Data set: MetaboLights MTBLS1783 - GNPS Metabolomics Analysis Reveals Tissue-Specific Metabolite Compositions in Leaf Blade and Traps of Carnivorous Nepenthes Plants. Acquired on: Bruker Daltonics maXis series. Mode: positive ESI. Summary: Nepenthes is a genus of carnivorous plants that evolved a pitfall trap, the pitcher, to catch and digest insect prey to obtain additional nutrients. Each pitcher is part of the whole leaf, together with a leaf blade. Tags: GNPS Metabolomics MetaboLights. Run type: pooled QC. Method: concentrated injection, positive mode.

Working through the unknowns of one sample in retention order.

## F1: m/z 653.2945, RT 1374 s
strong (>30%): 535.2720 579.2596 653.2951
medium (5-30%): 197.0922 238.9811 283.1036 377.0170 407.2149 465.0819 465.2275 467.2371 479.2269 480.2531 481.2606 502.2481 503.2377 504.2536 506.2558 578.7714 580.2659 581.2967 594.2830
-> Ion C37H41N4O7+, likely [M+H]+ of C37H40N4O7; structure open.
Fragment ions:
  653.2951 C37H41N4O7+ precursor
  579.2596 C34H35N4O5+ (loss of C3H6O2)
  535.2720 C35H37NO4+•
  504.2536 C34H34NO3+
  502.2481 C33H32N3O2+
  481.2606 C32H35NO3+•
  480.2531 C32H34NO3+
  479.2269 C26H31N4O5+
  467.2371 C35H31O+
  283.1036 C11H15N4O5+
  197.0922 C9H13N2O3+
Possible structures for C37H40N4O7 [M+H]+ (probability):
  0.07 C=Cc1c2[nH]c(c1C)C=C1N=C(C(=C(O)C(=O)OC)C3=NC(=CC4=NC(=C2)C(C)=C4CC)C(C)=C3C(=O)OC)C(CCC(=O)OC)C1C
  0.04 C=Cc1c(C)c2cc3nc(c4c5nc(cc6[nH]c(cc1[nH]2)c(C)c6CC)C(C)=C5C(=O)OC4(OC)C(=O)OC)C(CCC(=O)OC)C3C
  0.03 C=Cc1c2[nH]c(c1C)C=C1N=C(C(=C(O)C(=O)O)C3=NC(=CC4=NC(=C2)C(C)=C4CC)C(C)=C3C(=O)OC)C(CCC(=O)OCC)C1C
  0.86 something else

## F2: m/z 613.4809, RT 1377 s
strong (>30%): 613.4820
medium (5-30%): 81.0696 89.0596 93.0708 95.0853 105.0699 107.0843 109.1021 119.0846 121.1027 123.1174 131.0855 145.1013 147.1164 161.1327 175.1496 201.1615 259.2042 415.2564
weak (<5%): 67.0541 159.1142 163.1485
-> Ion C39H65O5+, likely [M+H]+ of C39H64O5; structure open.

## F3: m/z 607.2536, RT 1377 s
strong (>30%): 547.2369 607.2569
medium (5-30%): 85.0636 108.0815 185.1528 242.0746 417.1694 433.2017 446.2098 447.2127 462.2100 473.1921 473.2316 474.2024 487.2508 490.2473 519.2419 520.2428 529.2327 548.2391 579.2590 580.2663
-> Best ion formula, uncertain: C35H35N4O6+. This scan alone may not settle the call.
Fragment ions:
  607.2569 C35H35N4O6+ precursor
  579.2590 C34H35N4O5+ (loss of CO)
  529.2327 C31H33N2O6+ (loss of C4H2N2)
  490.2473 C32H32N3O2+
  487.2508 C34H33NO2+•
  474.2024 C27H28N3O5+
  473.1921 C27H27N3O5+•
  446.2098 C31H28NO2+
  433.2017 C28H25N4O+
  185.1528 C11H21O2+
  108.0815 C7H10N+

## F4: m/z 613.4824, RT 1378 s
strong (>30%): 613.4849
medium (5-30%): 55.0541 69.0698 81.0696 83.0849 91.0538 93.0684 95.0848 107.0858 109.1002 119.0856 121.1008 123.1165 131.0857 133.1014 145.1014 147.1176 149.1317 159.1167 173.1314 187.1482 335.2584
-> Best ion formula, uncertain: C39H65O5+.
Fragment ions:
  613.4849 C39H65O5+ precursor
  335.2584 C21H35O3+
  187.1482 C14H19+
  173.1314 C13H17+
  159.1167 C12H15+
  149.1317 C11H17+
  145.1014 C11H13+
  133.1014 C10H13+
  131.0857 C10H11+
  123.1165 C9H15+
  121.1008 C9H13+
  119.0856 C9H11+
  109.1002 C8H13+
  107.0858 C8H11+
  95.0848 C7H11+
  91.0538 C7H7+
  83.0849 C6H11+
  81.0696 C6H9+
  69.0698 C5H9+
  55.0541 C4H7+

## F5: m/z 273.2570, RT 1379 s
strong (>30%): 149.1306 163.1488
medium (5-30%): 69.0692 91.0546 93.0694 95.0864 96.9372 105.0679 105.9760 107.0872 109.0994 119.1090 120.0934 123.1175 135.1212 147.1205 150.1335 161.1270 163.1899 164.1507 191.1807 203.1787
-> Ion formula C20H33+; adduct and structure open. This scan alone may not settle the call. Some main peaks are unassigned, so the spectrum may be mixed.

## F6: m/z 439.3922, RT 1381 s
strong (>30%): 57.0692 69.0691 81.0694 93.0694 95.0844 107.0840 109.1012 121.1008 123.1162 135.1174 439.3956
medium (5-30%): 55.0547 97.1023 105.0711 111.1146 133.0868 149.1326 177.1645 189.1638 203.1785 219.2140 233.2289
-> Candidate ion formulas, none certain: C31H51O+, score 0.75. Assuming C31H51O+: peaks explained: 203.1785 C15H23+, 189.1638 C14H21+, 149.1326 C11H17+, 135.1174 C10H15+, 123.1162 C9H15+, 121.1008 C9H13+, 109.1012 C8H13+, 95.0844 C7H11+, 93.0694 C7H9+, 81.0694 C6H9+, 69.0691 C5H9+, 57.0692 C4H9+, 55.0547 C4H7+.

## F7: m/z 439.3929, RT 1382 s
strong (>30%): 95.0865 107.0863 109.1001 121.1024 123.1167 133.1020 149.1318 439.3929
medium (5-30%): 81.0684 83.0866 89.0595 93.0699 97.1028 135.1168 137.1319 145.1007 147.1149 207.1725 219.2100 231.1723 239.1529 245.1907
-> Ion formula C31H51O+; adduct and structure open. This scan alone may not settle the call.

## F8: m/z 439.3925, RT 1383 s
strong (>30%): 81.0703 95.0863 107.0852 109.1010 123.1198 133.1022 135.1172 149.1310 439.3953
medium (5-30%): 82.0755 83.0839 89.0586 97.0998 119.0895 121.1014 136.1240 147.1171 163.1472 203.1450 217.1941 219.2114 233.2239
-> Low-mass fragments fit 147.1171 C11H15+, 121.1014 C9H13+, 109.1010 C8H13+, 107.0852 C8H11+, 81.0703 C6H9+.

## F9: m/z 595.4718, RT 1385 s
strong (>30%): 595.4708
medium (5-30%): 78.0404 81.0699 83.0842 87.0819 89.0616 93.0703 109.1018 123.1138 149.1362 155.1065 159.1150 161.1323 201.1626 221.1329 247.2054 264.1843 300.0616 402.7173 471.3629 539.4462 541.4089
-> Best ion formula, uncertain: C39H63O4+. This scan alone may not settle the call.

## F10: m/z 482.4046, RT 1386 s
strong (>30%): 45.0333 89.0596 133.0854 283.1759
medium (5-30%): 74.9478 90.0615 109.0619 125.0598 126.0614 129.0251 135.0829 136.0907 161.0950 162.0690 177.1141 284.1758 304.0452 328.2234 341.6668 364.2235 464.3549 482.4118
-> Ion C25H56NO7+, likely [M+NH4]+ of C25H52O7; structure open.
Fragment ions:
  161.0950 C11H13O+
  125.0598 C7H9O2+
  45.0333 C2H5O+
Possible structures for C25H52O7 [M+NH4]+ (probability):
  0.12 CCCCCCCCCCCCCOCCOCCOCCOCCOCCOCCO
  0.07 CCCCCCCCCCCC(C)OCCOCCOCCOCCOCCOCCO (in silico)
  0.81 something else

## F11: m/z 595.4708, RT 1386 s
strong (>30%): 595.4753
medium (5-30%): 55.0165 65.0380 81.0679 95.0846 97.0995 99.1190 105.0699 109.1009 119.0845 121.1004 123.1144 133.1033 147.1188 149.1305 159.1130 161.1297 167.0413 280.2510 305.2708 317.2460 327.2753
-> Low-mass fragments fit 159.1130 C7H15N2O2+, 121.1004 C9H13+, 109.1009 C8H13+, 105.0699 C8H9+, 65.0380 C5H5+.

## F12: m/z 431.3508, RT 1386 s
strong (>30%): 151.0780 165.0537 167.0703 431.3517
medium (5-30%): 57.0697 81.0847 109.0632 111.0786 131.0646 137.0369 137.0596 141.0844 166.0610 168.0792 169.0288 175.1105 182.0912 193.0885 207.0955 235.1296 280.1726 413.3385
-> Ion formula C28H47O3+; adduct and structure open.

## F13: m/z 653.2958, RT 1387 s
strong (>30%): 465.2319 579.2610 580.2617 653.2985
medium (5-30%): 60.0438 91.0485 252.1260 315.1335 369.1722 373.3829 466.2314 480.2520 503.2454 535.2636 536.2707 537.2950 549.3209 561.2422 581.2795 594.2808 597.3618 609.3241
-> Best ion formula, uncertain: C37H41N4O7+. This scan alone may not settle the call.
Fragment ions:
  653.2985 C37H41N4O7+ precursor
  594.2808 C35H38N4O5+•
  503.2454 C34H33NO3+•
  480.2520 C32H34NO3+
  466.2314 C26H32N3O5+
  315.1335 C17H19N2O4+
  252.1260 C16H16N2O+•
  60.0438 C2H6NO+

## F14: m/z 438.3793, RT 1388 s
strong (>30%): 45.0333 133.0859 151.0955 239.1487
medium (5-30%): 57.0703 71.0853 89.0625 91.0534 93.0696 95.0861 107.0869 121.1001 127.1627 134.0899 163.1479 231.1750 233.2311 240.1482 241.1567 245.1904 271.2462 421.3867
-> Low-mass fragments fit 163.1479 C12H19+, 133.0859 C6H13O3+, 93.0696 C7H9+, 71.0853 C5H11+, 57.0703 C4H9+, 45.0333 C2H5O+.

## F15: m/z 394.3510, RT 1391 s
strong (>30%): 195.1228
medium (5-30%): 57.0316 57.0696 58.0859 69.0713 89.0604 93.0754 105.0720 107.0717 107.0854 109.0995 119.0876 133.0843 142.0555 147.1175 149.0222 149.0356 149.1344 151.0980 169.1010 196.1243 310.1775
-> Best ion formula, uncertain: C21H48NO5+.
Fragment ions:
  195.1228 C8H19O5+
  107.0854 C8H11+
  57.0696 C4H9+
Possible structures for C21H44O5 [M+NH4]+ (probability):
  0.38 2-[2-[2-(2-tridecoxyethoxy)ethoxy]ethoxy]ethanol, CCCCCCCCCCCCCOCCOCCOCCOCCO
  0.62 something else

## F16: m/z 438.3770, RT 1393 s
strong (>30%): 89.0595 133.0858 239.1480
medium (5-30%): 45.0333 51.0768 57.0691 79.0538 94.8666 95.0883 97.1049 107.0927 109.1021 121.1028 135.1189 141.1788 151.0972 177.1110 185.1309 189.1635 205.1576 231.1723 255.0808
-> Ion C23H52NO6+, likely [M+NH4]+ of C23H48O6; structure open. Likely class: Organooxygen compounds.
Fragment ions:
  239.1480 C10H23O6+
  205.1576 C14H21O+
  189.1635 C14H21+
  79.0538 C6H7+
  57.0691 C4H9+
  45.0333 C2H5O+
Possible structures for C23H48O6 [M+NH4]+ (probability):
  0.38 2-[2-[2-[2-(2-tridecoxyethoxy)ethoxy]ethoxy]ethoxy]ethanol, CCCCCCCCCCCCCOCCOCCOCCOCCOCCO
  0.07 CCCCCCCCCC(CCC)OCCOCCOCCOCCOCCO
  0.05 CCCCCCCC(CCCCC)OCCOCCOCCOCCOCCO
  0.50 something else

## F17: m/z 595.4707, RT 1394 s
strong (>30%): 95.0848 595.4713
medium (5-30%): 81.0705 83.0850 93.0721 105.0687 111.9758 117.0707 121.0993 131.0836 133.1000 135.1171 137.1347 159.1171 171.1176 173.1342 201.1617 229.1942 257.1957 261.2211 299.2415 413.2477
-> Ion formula C39H63O4+; adduct and structure open.

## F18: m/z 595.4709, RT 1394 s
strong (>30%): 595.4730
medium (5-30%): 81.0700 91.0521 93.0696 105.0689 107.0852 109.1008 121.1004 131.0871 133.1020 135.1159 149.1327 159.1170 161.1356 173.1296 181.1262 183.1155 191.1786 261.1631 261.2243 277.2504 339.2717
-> Best ion formula, uncertain: C39H63O4+.

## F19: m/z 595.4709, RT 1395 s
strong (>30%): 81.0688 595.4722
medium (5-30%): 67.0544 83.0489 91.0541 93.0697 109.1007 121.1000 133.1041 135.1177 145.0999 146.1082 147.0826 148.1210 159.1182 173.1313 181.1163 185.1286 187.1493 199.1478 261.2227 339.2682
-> Best ion formula, uncertain: C39H63O4+.

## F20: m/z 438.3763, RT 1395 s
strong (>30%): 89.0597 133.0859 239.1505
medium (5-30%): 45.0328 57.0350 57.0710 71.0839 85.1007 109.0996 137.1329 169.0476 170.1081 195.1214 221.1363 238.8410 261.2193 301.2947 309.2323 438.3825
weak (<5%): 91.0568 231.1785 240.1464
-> Best ion formula, uncertain: C23H52NO6+. This scan alone may not settle the call.
Fragment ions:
  438.3825 C23H52NO6+ precursor
  195.1214 C8H19O5+
  137.1329 C10H17+
  85.1007 C6H13+
  45.0328 C2H5O+
Possible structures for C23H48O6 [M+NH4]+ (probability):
  0.24 2-[2-[2-[2-(2-tridecoxyethoxy)ethoxy]ethoxy]ethoxy]ethanol, CCCCCCCCCCCCCOCCOCCOCCOCCOCCO
  0.76 something else

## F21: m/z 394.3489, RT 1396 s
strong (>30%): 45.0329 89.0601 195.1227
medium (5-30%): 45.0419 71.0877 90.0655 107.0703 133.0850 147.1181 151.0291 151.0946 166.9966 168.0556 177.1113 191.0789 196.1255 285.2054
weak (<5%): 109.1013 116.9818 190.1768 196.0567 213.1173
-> Low-mass fragments fit 168.0556 C10H6N3+, 107.0703 C4H11O3+, 45.0329 C2H5O+.

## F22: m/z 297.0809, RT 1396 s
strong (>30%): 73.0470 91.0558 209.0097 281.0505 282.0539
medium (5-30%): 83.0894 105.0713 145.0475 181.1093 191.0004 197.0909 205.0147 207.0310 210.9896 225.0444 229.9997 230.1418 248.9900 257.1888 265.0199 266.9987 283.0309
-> Likely siloxane background ion. This scan alone may not settle the call.
